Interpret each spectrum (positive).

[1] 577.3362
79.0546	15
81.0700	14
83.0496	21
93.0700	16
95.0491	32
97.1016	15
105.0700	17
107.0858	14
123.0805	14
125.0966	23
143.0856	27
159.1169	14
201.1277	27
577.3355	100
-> By mass alone: 159.1169 C12H15+, 143.0856 C11H11+, 123.0805 C8H11O+, 107.0858 C8H11+, 105.0700 C8H9+, 97.1016 C7H13+, 95.0491 C6H7O+, 93.0700 C7H9+, 83.0496 C5H7O+, 81.0700 C6H9+, 79.0546 C6H7+. No confident formula. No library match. RT = 4.7 min

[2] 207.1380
91.0543	31	C7H7+ (loss of C6H12O2)
93.0700	29	C7H9+ (loss of C6H10O2)
119.0493	59	C8H7O+ (loss of C5H12O)
119.0856	28	C9H11+ (loss of C4H8O2)
123.0804	30	C8H11O+ (loss of C5H8O)
147.0442	57
147.1171	34	C11H15+ (loss of C2H4O2)
149.0962	64	C10H13O+ (loss of C3H6O)
151.0756	44	C9H11O2+ (loss of C4H8)
164.0469	64
179.0705	73
189.1277	36	C13H17O+ (loss of H2O)
192.0419	27
207.1380	100	C13H19O2+ (precursor)
-> Composition C13H19O2+; not identified further. RT = 4.7 min

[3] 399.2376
55.0548	19	C4H7+
67.0546	30	C5H7+
81.0702	20	C6H9+
83.0858	27	C6H11+
95.0856	17	C7H11+
97.1013	39	C7H13+
107.0855	17	C8H11+
109.1013	100	C8H13+
111.0804	12	C7H11O+
123.0808	12	C8H11O+
125.0963	48
189.1125	24	C9H17O4+
227.1281	15	C12H19O4+ (loss of C9H16O3)
399.2403	26	C21H35O7+ (precursor)
-> C21H35O7+; most likely C21H34O7 as [M+H]+. No structure assigned. RT = 4.7 min

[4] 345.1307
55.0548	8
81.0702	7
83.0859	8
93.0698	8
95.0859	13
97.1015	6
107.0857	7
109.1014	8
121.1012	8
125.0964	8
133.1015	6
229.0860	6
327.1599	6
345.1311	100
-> By mass alone: 133.1015 C10H13+, 109.1014 C8H13+, 107.0857 C8H11+, 97.1015 C7H13+, 95.0859 C7H11+, 93.0698 C7H9+, 83.0859 C6H11+, 81.0702 C6H9+, 55.0548 C4H7+. No confident formula. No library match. RT = 4.7 min

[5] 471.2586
55.0548	35	C4H7+
67.0546	54	C5H7+
81.0701	34	C6H9+
83.0857	36	C6H11+
93.0701	37	C7H9+
97.1013	75	C7H13+
107.0856	59	C8H11+
109.1014	55	C8H13+
125.0962	100
133.1019	42	C10H13+
151.0757	35	C9H11O2+
163.1121	41	C11H15O+
227.1282	68	C12H19O4+
261.0425	40
-> Ion formula probably C24H39O9+. This scan alone may not settle the call. RT = 4.8 min

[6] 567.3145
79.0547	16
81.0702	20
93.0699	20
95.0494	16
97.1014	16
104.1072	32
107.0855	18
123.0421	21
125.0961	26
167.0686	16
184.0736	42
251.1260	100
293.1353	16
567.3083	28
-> By mass alone: 107.0855 C8H11+, 104.1072 C5H14NO+, 97.1014 C7H13+, 95.0494 C6H7O+, 93.0699 C7H9+, 81.0702 C6H9+, 79.0547 C6H7+. Possible markers: 104.1072 (choline). No confident formula. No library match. RT = 4.8 min

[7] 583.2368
79.0544	17	C6H7+
81.0702	19	C6H9+
95.0492	47	C6H7O+
117.0700	33	C9H9+
131.0857	18	C10H11+
143.0857	100	C11H11+
157.1012	18	C12H13+
159.1171	17	C12H15+
201.1276	44	C14H17O+
343.1523	16	C18H24NaO5+
403.1736	25	C20H28NaO7+ (loss of C6H12O6)
463.1942	34	C22H32NaO9+ (loss of C4H8O4)
523.2153	38	C24H36NaO11+ (loss of C2H4O2)
583.2352	50	C26H40NaO13+ (precursor)
-> Ion formula probably C26H40NaO13+. RT = 4.8 min

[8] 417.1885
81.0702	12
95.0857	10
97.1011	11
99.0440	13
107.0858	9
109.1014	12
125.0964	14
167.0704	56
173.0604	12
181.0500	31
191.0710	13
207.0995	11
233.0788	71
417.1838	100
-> By mass alone: 109.1014 C8H13+, 107.0858 C8H11+, 99.0440 C5H7O2+, 97.1011 C7H13+, 95.0857 C7H11+, 81.0702 C6H9+. Formula candidates: C21H30NaO7+, score 0.17. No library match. RT = 4.8 min

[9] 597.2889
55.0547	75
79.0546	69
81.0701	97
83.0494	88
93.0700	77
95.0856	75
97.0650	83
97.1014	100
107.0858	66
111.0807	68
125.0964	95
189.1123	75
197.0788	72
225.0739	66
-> By mass alone: 111.0807 C7H11O+, 107.0858 C8H11+, 97.1014 C7H13+, 97.0650 C6H9O+, 95.0856 C7H11+, 93.0700 C7H9+, 83.0494 C5H7O+, 81.0701 C6H9+, 79.0546 C6H7+, 55.0547 C4H7+. No confident formula. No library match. RT = 4.8 min

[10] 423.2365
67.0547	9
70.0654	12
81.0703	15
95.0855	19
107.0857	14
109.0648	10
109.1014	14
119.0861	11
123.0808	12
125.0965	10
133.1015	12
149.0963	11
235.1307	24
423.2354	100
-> By mass alone: 149.0963 C10H13O+, 133.1015 C10H13+, 123.0808 C8H11O+, 119.0861 C9H11+, 109.1014 C8H13+, 109.0648 C7H9O+, 107.0857 C8H11+, 95.0855 C7H11+, 81.0703 C6H9+, 70.0654 C4H8N+, 67.0547 C5H7+. Possible markers: 70.0654 (proline immonium). No confident formula. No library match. RT = 4.8 min

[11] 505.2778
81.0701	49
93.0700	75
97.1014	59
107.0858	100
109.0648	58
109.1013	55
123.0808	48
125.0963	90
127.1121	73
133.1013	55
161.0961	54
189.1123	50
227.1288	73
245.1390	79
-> By mass alone: 133.1013 C10H13+, 127.1121 C8H15O+, 123.0808 C8H11O+, 109.1013 C8H13+, 109.0648 C7H9O+, 107.0858 C8H11+, 97.1014 C7H13+, 93.0700 C7H9+, 81.0701 C6H9+. No confident formula. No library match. RT = 4.8 min

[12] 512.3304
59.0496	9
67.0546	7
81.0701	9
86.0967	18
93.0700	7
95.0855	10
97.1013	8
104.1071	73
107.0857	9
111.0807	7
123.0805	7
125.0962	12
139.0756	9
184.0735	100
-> By mass alone: 123.0805 C8H11O+, 111.0807 C7H11O+, 107.0857 C8H11+, 104.1071 C5H14NO+, 97.1013 C7H13+, 95.0855 C7H11+, 93.0700 C7H9+, 86.0967 C5H12N+, 81.0701 C6H9+, 67.0546 C5H7+, 59.0496 C3H7O+. Possible markers: 104.1071 (choline). No confident formula. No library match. RT = 4.8 min

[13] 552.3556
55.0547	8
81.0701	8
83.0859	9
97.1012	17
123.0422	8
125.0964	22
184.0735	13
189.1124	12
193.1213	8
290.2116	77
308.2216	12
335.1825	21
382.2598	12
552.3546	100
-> By mass alone: 97.1012 C7H13+, 83.0859 C6H11+, 81.0701 C6H9+, 55.0547 C4H7+. No confident formula. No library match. RT = 4.8 min

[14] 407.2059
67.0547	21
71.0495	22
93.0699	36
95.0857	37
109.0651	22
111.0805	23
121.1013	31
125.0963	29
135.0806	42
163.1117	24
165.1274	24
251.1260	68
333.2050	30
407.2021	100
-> Losses from the precursor: C2H2O3 to 333.2050. By mass alone: 165.1274 C11H17O+, 163.1117 C11H15O+, 135.0806 C9H11O+, 111.0805 C7H11O+, 109.0651 C7H9O+, 95.0857 C7H11+, 93.0699 C7H9+, 71.0495 C4H7O+, 67.0547 C5H7+. No confident formula. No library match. RT = 4.8 min

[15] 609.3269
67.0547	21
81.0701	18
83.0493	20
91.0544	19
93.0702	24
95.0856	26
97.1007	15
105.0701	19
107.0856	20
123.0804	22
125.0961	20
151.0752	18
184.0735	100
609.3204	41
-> By mass alone: 123.0804 C8H11O+, 107.0856 C8H11+, 105.0701 C8H9+, 97.1007 C7H13+, 95.0856 C7H11+, 93.0702 C7H9+, 91.0544 C7H7+, 83.0493 C5H7O+, 81.0701 C6H9+, 67.0547 C5H7+. Possible markers: 91.0544 (benzyl or tropylium). No confident formula. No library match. RT = 4.8 min

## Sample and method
MS platform: Q Exactive
Study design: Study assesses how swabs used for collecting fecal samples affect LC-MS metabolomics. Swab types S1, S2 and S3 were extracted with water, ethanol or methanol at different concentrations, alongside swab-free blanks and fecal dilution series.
Method: C18 RP-UHPLC Q Exactive positive
Run type: blank
Project: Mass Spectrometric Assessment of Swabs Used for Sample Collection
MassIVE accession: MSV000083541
